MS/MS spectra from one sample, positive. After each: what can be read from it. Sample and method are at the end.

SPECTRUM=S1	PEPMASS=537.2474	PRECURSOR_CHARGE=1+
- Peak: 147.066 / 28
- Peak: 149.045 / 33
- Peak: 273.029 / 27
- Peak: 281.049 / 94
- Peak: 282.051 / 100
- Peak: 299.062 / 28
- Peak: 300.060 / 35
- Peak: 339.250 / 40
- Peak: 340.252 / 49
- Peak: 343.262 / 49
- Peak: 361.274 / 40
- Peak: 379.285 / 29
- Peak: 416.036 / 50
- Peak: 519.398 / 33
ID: By mass alone: 149.045 C6H5N4O+. No confident formula. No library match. RT = 6.3 min

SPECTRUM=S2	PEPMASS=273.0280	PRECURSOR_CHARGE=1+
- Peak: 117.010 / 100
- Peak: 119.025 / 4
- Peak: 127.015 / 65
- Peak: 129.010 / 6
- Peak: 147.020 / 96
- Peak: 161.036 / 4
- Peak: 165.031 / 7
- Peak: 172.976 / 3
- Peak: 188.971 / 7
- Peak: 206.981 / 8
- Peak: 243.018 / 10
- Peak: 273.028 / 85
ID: Neutral losses: CH2O to 243.018. Formula candidates: C7H15O7P2+ 0.35; C12H11NaO4P+ 0.09. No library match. RT = 6.4 min

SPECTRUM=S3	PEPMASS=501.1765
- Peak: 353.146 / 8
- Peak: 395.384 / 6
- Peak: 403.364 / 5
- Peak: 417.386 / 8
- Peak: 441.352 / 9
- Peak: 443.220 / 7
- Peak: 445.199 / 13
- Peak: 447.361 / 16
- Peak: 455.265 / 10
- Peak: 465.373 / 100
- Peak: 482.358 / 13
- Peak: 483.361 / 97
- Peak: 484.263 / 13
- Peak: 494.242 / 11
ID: Tentative composition C21H36NaO8P2+. This ion alone may not settle the call. RT = 6.5 min

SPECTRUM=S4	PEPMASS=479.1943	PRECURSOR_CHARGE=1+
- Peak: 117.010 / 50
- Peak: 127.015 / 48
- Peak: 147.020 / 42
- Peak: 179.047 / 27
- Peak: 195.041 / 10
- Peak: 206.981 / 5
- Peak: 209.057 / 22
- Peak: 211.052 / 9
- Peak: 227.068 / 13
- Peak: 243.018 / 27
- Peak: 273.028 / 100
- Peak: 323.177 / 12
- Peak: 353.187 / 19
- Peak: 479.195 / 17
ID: Likely formula C21H36O8P2 ([M+H]+, ion C21H37O8P2+). (p = 0.81). RT = 6.5 min.
Fragment ions: 479.195: C21H37O8P2+ precursor | 353.187: C19H30O4P+ | 323.177: C18H28O3P+ | 273.028: C7H15O7P2+ | 243.018: C6H13O6P2+ | 211.052: C10H12O3P+ | 209.057: C7H14O5P+ | 206.981: C2H9O7P2+ | 195.041: C6H12O5P+ | 179.047: C6H12O4P+ | 147.020: C5H8O3P+ | 127.015: C2H8O4P+
Chance of each structure for C21H36O8P2 [M+H]+: COP(=O)(OC)OCC1(CO)COP(Oc2ccc(C(C)(C)C)cc2C(C)(C)C)OC1 (in silico) 13% | none of these 87%

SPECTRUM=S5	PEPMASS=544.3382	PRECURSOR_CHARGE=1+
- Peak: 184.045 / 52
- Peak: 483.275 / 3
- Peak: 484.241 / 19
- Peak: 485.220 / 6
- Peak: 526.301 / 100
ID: Tentative composition C28H51NO7P+. This scan alone may not settle the call. RT = 6.6 min

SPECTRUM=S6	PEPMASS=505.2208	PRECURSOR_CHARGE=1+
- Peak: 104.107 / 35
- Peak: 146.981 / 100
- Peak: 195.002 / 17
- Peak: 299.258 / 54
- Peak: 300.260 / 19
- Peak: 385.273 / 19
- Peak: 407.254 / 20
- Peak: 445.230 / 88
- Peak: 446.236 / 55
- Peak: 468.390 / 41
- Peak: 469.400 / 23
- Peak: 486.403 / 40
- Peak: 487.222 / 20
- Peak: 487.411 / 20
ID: By mass alone: 104.107 C5H14NO+. Commonly read as 104.107 (choline), though other structures fit. No confident formula. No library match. RT = 6.6 min

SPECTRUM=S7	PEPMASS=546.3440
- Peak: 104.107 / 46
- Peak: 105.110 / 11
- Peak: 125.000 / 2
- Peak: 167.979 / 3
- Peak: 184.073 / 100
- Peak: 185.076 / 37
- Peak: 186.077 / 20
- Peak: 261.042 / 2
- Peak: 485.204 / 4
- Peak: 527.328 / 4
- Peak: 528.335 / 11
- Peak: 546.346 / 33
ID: Neutral losses: H2O to 528.335. By mass alone: 104.107 C5H14NO+. Commonly read as 104.107 (choline), though other structures fit. No confident formula. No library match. RT = 6.6 min

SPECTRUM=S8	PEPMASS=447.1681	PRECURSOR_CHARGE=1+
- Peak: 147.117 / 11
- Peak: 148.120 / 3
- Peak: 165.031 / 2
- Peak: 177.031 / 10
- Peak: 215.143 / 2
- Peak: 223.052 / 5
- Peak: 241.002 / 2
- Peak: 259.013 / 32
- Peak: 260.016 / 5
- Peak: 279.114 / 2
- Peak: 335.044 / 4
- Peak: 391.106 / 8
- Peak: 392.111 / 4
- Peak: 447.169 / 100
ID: Neutral losses: C4H8 to 391.106. By mass alone: 147.117 C11H15+. No confident formula. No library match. RT = 6.7 min

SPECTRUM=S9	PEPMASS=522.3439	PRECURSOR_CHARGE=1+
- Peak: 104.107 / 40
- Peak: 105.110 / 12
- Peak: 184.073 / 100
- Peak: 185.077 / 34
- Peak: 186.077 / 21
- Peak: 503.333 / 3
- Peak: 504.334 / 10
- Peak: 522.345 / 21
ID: A weak lead: LPC 18:2, C26H50NO7P, [M+H]+. The selected precursor is its M+2 isotope peak. (p = 0.52). RT = 6.8 min

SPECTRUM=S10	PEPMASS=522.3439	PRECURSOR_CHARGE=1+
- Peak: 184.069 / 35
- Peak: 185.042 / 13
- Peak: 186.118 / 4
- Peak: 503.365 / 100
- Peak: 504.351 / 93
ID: Tentative composition C26H51NO7P+. The selected precursor is its M+2 isotope peak. RT = 6.8 min

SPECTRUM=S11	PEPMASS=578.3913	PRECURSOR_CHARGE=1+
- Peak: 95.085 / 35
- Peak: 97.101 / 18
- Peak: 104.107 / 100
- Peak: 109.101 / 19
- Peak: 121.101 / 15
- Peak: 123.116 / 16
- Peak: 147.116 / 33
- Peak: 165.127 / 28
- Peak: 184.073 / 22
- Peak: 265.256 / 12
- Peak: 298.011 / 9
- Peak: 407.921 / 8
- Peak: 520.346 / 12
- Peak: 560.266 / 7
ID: By mass alone: 165.127 C11H17O+, 147.116 C11H15+, 123.116 C9H15+, 121.101 C9H13+, 109.101 C8H13+, 104.107 C5H14NO+, 97.101 C7H13+, 95.085 C7H11+. Commonly read as 104.107 (choline), though other structures fit. No confident formula. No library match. RT = 6.8 min

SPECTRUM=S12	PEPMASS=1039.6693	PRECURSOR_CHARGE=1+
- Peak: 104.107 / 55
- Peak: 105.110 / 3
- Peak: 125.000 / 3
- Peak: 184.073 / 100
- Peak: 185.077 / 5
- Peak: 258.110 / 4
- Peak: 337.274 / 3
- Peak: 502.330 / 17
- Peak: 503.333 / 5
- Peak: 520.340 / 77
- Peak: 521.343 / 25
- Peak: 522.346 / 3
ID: Tentative composition C52H101N2O14P2+. (p = 0.84). RT = 6.8 min.
Fragment ions: 502.330: C33H44NO3+ | 184.073: C5H15NO4P+ | 104.107: C5H14NO+

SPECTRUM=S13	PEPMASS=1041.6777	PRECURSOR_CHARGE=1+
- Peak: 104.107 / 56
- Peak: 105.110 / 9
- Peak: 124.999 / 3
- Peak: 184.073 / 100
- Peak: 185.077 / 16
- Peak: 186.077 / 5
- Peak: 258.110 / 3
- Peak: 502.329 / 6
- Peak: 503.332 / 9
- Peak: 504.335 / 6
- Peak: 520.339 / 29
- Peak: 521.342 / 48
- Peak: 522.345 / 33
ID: Tentative composition C52H101N2O14P2+. The selected precursor is its M+2 isotope peak. (p = 0.62). RT = 6.8 min

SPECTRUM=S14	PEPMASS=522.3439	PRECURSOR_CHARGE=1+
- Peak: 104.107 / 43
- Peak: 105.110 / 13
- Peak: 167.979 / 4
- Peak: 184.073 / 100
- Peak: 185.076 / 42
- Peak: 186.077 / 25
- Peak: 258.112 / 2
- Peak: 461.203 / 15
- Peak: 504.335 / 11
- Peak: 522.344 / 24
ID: A weak lead: LPC 18:2, C26H50NO7P, [M+H]+. The selected precursor is its M+2 isotope peak. (p = 0.65). RT = 6.9 min

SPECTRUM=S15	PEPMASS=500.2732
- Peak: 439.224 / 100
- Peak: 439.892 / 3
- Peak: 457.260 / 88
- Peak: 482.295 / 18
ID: The ion is C23H44NNaO7P+. This scan alone may not settle the call. RT = 7.0 min

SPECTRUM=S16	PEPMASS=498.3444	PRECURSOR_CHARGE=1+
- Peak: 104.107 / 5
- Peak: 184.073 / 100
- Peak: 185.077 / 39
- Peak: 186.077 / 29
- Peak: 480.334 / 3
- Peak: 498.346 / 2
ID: Tentative composition C24H51NO7P+. The selected precursor is its M+2 isotope peak. (p = 0.82). RT = 7.2 min

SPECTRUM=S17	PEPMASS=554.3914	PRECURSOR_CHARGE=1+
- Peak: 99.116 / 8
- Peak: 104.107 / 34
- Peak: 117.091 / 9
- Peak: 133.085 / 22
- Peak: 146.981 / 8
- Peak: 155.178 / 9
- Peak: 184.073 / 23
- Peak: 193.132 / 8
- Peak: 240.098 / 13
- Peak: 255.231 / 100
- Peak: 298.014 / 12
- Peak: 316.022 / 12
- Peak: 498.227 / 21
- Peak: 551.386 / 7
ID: By mass alone: 133.085 C6H13O3+, 117.091 C6H13O2+, 104.107 C5H14NO+, 99.116 C7H15+. Commonly read as 133.085 (polyethylene glycol unit), 104.107 (choline), though other structures fit. No confident formula. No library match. RT = 7.2 min

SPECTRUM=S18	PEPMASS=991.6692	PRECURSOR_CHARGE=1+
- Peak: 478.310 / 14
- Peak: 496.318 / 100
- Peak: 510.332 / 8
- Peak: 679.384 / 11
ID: Tentative composition C48H101N2O14P2+. This scan alone may not settle the call. (p = 0.70). RT = 7.2 min.
Fragment ions: 510.332: C28H49NO5P+ | 478.310: C34H40NO+

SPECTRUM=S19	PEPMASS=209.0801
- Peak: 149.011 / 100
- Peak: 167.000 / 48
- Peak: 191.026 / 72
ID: Tentative composition C11H13O4+. Some main peaks are unassigned, so the spectrum may be mixed. RT = 7.3 min

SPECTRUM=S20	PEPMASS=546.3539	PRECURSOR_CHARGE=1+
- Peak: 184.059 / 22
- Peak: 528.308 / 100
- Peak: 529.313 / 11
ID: The ion is C28H53NO7P+. This scan alone may not settle the call. Some main peaks are unassigned, so the spectrum may be mixed. RT = 7.3 min

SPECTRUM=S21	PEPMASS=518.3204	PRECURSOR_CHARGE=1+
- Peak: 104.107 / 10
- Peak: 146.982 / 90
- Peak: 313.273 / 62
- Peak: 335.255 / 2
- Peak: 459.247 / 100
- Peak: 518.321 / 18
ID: A weak lead: LPC 16:0, C24H50NO7P, [M+Na]+. (p = 0.64). RT = 7.3 min.
Fragment ions: 518.321: C24H50NNaO7P+ precursor | 459.247: C21H41NaO7P+ loss of C3H9N | 313.273: C19H37O3+ | 146.982: C2H5NaO4P+ | 104.107: C5H14NO+

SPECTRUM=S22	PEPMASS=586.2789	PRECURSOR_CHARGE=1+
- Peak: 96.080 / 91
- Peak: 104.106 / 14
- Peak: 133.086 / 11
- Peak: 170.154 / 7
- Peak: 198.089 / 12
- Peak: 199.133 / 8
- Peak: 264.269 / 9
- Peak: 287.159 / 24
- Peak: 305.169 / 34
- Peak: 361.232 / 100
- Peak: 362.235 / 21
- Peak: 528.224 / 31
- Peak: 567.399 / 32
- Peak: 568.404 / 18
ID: By mass alone: 170.154 C10H20NO+, 133.086 C6H13O3+, 104.106 C5H14NO+, 96.080 C6H10N+. No confident formula. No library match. RT = 7.3 min

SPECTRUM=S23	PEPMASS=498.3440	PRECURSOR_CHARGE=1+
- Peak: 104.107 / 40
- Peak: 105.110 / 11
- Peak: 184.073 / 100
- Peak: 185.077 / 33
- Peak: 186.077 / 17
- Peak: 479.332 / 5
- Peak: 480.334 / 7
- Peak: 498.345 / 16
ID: Tentative composition C24H51NO7P+. The selected precursor is its M+2 isotope peak. (p = 0.76). RT = 7.4 min

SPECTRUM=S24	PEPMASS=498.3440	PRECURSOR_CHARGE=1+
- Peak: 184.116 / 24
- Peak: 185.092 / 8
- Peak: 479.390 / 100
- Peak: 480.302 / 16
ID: Tentative composition C24H51NO7P+. The selected precursor is its M+2 isotope peak. RT = 7.4 min

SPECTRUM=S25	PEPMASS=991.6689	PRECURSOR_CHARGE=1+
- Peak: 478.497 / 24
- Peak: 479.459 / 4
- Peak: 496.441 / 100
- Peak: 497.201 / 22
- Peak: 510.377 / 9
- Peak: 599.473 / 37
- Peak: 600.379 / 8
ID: Tentative composition C48H101N2O14P2+. (p = 0.50). RT = 7.4 min.
Fragment ions: 600.379: C28H60NO8P2+ | 599.473: C30H68N2O7P+ | 510.377: C29H52NO6+ | 478.497: C32H64NO+

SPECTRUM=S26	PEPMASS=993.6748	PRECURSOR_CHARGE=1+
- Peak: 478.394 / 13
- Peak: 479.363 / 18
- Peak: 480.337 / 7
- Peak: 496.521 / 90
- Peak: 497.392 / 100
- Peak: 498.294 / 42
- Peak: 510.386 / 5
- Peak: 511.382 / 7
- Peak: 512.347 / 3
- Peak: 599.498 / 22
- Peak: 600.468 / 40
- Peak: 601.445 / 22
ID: Tentative composition C48H101N2O14P2+. The selected precursor is its M+2 isotope peak. (p = 0.86). RT = 7.5 min

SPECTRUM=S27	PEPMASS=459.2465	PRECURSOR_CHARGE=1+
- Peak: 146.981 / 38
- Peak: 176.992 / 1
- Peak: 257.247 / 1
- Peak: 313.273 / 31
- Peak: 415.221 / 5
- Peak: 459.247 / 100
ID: [M+Na]+ of C21H41O7P; a weak lead is C=COP(=O)(O)OCC(O)COC(=O)CCCCCCCCCCCCCCC or something close to it. (p = 0.51). RT = 7.5 min.
Fragment ions: 459.247: C21H41NaO7P+ precursor | 415.221: C19H37NaO6P+ loss of C2H4O | 313.273: C19H37O3+ | 146.981: C2H5NaO4P+
Chance of each structure for C21H41O7P [M+Na]+: C=COP(=O)(O)OCC(O)COC(=O)CCCCCCCCCCCCCCC 25% | CCCCCCCCCCCCCCCC(=O)OCC(O)COP1(=O)OCCO1 (in silico) 10% | none of these 65%

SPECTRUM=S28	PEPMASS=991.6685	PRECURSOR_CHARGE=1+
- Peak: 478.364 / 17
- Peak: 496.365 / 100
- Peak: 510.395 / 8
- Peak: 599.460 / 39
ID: The ion is C48H101N2O14P2+. This scan alone may not settle the call. (p = 0.97). RT = 7.6 min.
Fragment ions: 599.460: C33H63N2O7+ | 478.364: C25H53NO5P+

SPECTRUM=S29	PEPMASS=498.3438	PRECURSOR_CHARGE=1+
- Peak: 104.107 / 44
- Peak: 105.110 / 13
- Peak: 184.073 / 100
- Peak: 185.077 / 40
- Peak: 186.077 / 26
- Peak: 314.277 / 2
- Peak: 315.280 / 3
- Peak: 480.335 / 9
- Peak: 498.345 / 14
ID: Tentative composition C24H51NO7P+. The selected precursor is its M+2 isotope peak. (p = 0.71). RT = 7.6 min

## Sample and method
Source: Homo sapiens
Mass spectrometer: LTQ Velos ETD
Material: blood plasma
Method: LC-MS/MS lipidomics positive mode
Clinical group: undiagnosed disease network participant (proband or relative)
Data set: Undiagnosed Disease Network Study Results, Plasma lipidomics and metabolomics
